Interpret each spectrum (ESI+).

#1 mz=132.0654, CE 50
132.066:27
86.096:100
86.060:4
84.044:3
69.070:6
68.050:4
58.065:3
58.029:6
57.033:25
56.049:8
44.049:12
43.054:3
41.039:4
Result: The ion is C5H10NO3+. Much of the strong signal is not assigned to this ion. The spectrum may be mixed. Retention time: 210 s.

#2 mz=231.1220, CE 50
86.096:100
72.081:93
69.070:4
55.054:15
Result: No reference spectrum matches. No confident formula. Low-mass fragments fit 86.096 C5H12N+, 72.081 C4H10N+, 55.054 C4H7+. Often a marker: 86.096 (leucine or isoleucine immonium); isomers are possible. The spectrum may be mixed. Retention time: 209 s.

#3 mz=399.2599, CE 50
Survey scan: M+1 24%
229.154:27 <C11H21N2O3+>
143.118:3
86.097:3
72.081:13 <C4H10N+>
70.065:100 <C4H8N+>
Result: Tentatively CCC(C)C(NC(=O)C1CCCN1C(=O)C(NC(=O)C(C)N)C(C)C)C(=O)O or a related isomer (C19H34N4O5, [M+H]+). Retention time: 209 s.
Structure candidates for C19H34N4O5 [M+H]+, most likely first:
  CCC(C)C(NC(=O)C1CCCN1C(=O)C(NC(=O)C(C)N)C(C)C)C(=O)O, p=0.30
  CC(C)CC(NC(=O)C1CCCN1C(=O)C(NC(=O)C(C)N)C(C)C)C(=O)O (in silico), p=0.03
  not listed, p=0.67

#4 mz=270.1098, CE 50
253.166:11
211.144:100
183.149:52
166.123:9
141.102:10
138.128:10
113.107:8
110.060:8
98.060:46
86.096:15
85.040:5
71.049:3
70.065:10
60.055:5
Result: The ion is C11H17N4O2S+. The selected precursor is its M+1 isotope peak. The spectrum may be mixed. Retention time: 210 s.

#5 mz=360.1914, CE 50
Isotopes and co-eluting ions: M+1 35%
263.140:13 <C14H19N2O3+>
167.090:5
166.087:6 <C9H12NO2+>
120.081:5 <C8H10N+>
116.070:3
97.028:11 <C5H5O2+>
86.096:16 <C5H12N+>
72.081:8 <C4H10N+>
70.065:100 <C4H8N+>
Result: Likely Pro-Pro-Phe, O=C(O)C(Cc1ccccc1)NC(=O)C1CCCN1C(=O)C1CCCN1 or a close isomer (C19H25N3O4, [M+H]+). Class: Polypeptides. Retention time: 210 s.
Structure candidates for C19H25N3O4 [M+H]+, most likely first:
  Pro-Pro-Phe, O=C(O)C(Cc1ccccc1)NC(=O)C1CCCN1C(=O)C1CCCN1, p=0.72
  not listed, p=0.28

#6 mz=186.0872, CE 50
186.088:18 <C7H12N3O3+ (precursor)>
151.932:11
141.066:14 <C6H9N2O2+>
97.076:24 <C5H9N2+>
87.100:70
86.096:100 <C5H12N+>
79.069:11
73.084:43
72.081:90 <C4H10N+>
68.050:37 <C4H6N+>
54.931:12
44.049:28 <C2H6N+>
Result: Tentative composition C7H12N3O3+. Retention time: 209 s.

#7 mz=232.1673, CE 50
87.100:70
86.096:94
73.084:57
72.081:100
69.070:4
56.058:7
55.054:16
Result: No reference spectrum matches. No confident formula. Low-mass fragments fit 86.096 C5H12N+, 72.081 C4H10N+, 55.054 C4H7+. Often a marker: 86.096 (leucine or isoleucine immonium); isomers are possible. The spectrum may be mixed. Retention time: 209 s.

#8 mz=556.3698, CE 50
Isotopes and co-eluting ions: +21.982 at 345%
423.312:35 <C26H39N4O+>
269.905:37
196.037:47
86.097:88 <C5H12N+>
73.880:35
72.081:39 <C4H10N+>
70.065:100 <C4H8N+>
Result: Tentative composition C27H50N5O7+. A better scan would help confirm this. Retention time: 210 s.

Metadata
Sample origin: Escherichia coli
MS platform: Thermo Orbitrap Exploris 240
Time: 4 h
Dose: 4x MIC
Material: culture supernatant
Strain: clinical isolate
Dataset: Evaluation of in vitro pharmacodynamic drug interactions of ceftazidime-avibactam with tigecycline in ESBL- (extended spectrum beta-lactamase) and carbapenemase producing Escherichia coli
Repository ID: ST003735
